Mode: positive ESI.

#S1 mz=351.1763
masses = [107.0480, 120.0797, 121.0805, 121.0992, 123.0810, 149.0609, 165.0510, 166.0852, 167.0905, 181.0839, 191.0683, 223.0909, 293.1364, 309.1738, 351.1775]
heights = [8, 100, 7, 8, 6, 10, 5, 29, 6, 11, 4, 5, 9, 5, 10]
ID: Candidate ion formulas, none certain: C14H27N2O8+ (65% of fragment height). Assuming C14H27N2O8+: peaks explained: 191.0683 C11H11O3+, 166.0852 C9H12NO2+, 121.0992 C9H13+, 120.0797 C8H10N+, 107.0480 C7H7O+. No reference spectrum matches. Retention time: 0.5 min.

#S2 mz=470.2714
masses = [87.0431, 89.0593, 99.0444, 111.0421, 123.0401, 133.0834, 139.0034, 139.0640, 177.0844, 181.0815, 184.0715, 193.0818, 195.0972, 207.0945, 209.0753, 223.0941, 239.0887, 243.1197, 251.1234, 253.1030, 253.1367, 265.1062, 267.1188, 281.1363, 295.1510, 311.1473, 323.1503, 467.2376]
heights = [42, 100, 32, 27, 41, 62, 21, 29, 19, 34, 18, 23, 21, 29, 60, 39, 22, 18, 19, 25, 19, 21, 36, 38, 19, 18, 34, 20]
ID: Small ions: 89.0593 C4H9O2+, 87.0431 C4H7O2+. Formula: undetermined. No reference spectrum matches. Retention time: 4.3 min.

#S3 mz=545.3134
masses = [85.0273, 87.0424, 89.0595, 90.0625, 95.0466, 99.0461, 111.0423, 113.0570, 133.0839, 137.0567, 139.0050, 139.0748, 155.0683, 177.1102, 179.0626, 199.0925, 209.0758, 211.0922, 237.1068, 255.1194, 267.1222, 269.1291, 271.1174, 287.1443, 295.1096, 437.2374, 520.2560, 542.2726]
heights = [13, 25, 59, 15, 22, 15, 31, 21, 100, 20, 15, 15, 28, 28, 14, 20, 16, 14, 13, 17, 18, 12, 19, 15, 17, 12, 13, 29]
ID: Tentative composition C24H49O13+. A better scan would help confirm this. Retention time: 4.3 min.

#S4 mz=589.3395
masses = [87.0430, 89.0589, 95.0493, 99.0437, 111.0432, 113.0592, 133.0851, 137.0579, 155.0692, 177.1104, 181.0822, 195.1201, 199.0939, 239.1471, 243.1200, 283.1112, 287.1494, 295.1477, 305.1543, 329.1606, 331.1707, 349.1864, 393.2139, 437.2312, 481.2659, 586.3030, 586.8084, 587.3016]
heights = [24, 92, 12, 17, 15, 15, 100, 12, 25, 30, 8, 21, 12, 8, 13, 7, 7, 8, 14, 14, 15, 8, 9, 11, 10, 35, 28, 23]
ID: Small ions: 155.0692 C8H11O3+, 133.0851 C6H13O3+, 113.0592 C6H9O2+, 111.0432 C6H7O2+, 99.0437 C5H7O2+, 89.0589 C4H9O2+, 87.0430 C4H7O2+. Formula: undetermined. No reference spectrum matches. Retention time: 4.3 min.

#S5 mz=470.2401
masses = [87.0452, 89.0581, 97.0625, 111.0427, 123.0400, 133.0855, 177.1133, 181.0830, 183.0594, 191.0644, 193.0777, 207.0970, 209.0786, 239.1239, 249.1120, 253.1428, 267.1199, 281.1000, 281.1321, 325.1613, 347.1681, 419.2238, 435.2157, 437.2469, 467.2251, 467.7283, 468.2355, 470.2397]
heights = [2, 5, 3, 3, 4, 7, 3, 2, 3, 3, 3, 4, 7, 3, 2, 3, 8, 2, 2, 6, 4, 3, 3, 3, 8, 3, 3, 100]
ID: Small ions: 133.0855 C6H13O3+, 89.0581 C4H9O2+. Formula: undetermined. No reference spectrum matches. Retention time: 4.3 min.

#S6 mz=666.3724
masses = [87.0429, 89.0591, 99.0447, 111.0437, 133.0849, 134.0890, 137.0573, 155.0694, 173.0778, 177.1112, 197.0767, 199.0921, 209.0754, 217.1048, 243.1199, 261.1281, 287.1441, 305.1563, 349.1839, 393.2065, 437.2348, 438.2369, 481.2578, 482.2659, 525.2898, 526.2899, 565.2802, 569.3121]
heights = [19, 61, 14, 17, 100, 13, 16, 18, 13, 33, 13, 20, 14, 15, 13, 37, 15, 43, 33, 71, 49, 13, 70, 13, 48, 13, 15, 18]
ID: Small ions: 155.0694 C8H11O3+, 133.0849 C6H13O3+, 111.0437 C6H7O2+, 89.0591 C4H9O2+, 87.0429 C4H7O2+. Formula: undetermined. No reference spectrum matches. Retention time: 4.4 min.

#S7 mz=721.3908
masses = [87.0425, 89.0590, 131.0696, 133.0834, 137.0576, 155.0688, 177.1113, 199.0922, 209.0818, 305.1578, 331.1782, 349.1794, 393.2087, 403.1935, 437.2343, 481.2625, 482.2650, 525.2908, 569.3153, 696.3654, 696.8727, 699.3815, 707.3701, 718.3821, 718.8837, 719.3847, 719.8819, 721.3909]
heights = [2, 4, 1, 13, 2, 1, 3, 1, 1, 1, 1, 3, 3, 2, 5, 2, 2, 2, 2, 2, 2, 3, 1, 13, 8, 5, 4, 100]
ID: Small ions: 131.0696 C6H11O3+, 89.0590 C4H9O2+, 87.0425 C4H7O2+. Formula: undetermined. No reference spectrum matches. Retention time: 4.5 min.

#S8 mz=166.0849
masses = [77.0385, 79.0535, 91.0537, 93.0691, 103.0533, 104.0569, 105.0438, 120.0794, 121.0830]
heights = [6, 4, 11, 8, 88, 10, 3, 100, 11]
label = ["C6H5+ (C3H7NO2 lost)", "", "C7H7+ (C2H5NO2 lost)", "C7H9+ (C2H3NO2 lost)", "C8H7+ (CH5NO2 lost)", "", "", "C8H10N+ (CH2O2 lost)", ""]
ID: [M+H]+ of C9H11NO2; best candidate, uncertain: Phenylalanine, NC(Cc1ccccc1)C(=O)O. Retention time: 0.5 min.
Structure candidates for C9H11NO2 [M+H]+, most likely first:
  67% Phenylalanine, NC(Cc1ccccc1)C(=O)O
  33% something else

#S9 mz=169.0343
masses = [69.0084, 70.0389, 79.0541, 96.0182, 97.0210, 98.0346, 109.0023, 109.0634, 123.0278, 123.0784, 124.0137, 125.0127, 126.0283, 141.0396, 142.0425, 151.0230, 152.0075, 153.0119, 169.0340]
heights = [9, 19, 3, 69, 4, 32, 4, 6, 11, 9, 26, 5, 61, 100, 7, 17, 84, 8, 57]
label = ["C2HN2O+", "", "", "C3H2N3O+ (C2H3NO2 lost)", "", "C3H4N3O+ (C2HNO2 lost)", "C4HN2O2+ (CH4N2O lost)", "", "", "", "C4H2N3O2+ (CH3NO lost)", "", "C4H4N3O2+ (HNCO lost)", "C4H5N4O2+ (CO lost)", "", "C5H3N4O2+ (H2O lost)", "", "", "precursor"]
ID: [M+H]+ of C5H4N4O3, probably Uric acid, O=c1[nH]c(=O)c2[nH]c(O)nc2[nH]1. Class: Imidazopyrimidines. Retention time: 0.3 min.
Structure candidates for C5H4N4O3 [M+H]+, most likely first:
  86% Uric acid, O=c1[nH]c(=O)c2[nH]c(O)nc2[nH]1
  4% 2,4-dihydro-1H-pyrazolo[4,3-d]pyrimidine-3,5,7-trione, O=c1[nH]c(=O)c2[nH][nH]c(=O)c2[nH]1
  10% something else

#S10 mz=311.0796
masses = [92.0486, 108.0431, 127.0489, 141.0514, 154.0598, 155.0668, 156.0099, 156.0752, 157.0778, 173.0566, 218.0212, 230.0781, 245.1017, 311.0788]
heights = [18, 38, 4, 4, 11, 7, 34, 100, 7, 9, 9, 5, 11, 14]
label = ["C6H6N+ (piece *c1ccc(N)cc1)", "C6H6NO+", "", "", "C6H8N3O2+ (piece *Nc1cc(OC)nc(OC)n1)", "", "C6H6NO2S+ (piece *S(=O)(=O)c1ccc(N)cc1)", "C6H10N3O2+ (piece *Nc1cc(OC)nc(OC)n1)", "", "", "C6H8N3O4S+ (piece *S(=O)(=O)Nc1cc(OC)nc(OC)n1)", "", "C12H13N4O2+ (H2O2S lost)", "precursor"]
ID: [M+H]+ of C12H14N4O4S, probably Sulfadimethoxine, COc1cc(NS(=O)(=O)c2ccc(N)cc2)nc(OC)n1. Class: Benzene and substituted derivatives. Retention time: 4.4 min.
Structure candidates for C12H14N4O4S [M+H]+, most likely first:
  79% Sulfadimethoxine, COc1cc(NS(=O)(=O)c2ccc(N)cc2)nc(OC)n1
  9% sulphamoprine, COc1cc(OC)nc(NS(=O)(=O)c2ccc(N)cc2)n1
  5% Sulfadoxine, COc1ncnc(NS(=O)(=O)c2ccc(N)cc2)c1OC
  7% something else

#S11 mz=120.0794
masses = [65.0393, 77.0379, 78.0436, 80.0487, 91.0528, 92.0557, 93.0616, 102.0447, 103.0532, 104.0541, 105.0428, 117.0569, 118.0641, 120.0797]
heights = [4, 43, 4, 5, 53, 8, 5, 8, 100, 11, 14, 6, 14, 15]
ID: Losses from the precursor: NH3 to 103.0532. Small ions: 118.0641 C8H8N+, 103.0532 C8H7+, 91.0528 C7H7+, 77.0379 C6H5+. Formula: undetermined. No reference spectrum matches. Retention time: 0.5 min.

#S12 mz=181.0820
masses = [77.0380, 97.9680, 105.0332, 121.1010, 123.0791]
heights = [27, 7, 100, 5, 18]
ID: Formula: undetermined. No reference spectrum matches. Retention time: 1.6 min.

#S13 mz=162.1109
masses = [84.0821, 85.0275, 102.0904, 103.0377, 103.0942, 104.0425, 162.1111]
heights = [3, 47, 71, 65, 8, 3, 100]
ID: Losses from the precursor: C3H9N to 103.0377. Small ions: 103.0377 C4H7O3+. Formula: undetermined. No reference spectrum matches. Retention time: 0.2 min.

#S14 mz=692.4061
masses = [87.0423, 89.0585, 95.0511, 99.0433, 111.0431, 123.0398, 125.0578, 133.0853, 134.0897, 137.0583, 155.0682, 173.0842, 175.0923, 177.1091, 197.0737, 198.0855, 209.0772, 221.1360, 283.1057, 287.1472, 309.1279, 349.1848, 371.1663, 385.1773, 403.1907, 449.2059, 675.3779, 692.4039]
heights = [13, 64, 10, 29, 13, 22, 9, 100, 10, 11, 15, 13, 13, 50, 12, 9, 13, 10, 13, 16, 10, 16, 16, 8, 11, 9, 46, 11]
label = ["C4H7O2+", "C4H9O2+", "", "C5H7O2+", "C6H7O2+", "", "C7H9O2+", "C6H13O3+", "", "", "C8H11O3+", "", "", "", "", "", "", "C10H21O5+", "", "C14H23O6+", "", "C19H27NO5+•", "C18H27O8+", "", "", "", "", "precursor"]
ID: Tentative composition C30H62NO16+. Another ion of the same compound would help confirm this. Retention time: 4.0 min.

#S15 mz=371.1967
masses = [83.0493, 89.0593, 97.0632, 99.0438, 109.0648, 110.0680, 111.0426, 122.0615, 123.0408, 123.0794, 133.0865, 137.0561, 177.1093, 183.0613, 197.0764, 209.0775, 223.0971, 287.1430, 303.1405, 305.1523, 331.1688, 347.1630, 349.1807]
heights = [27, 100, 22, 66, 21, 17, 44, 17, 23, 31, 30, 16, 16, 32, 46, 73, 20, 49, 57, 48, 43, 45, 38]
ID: Tentative composition C21H27N2O4+. Another ion of the same compound would help confirm this. Retention time: 4.0 min.

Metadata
Study organism: Homo sapiens
Instrument: maXis
Method: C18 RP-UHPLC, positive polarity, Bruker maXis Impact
Extract: ethanol
Title: CIAO C18-LC-MS/MS Positive Polarity
Repository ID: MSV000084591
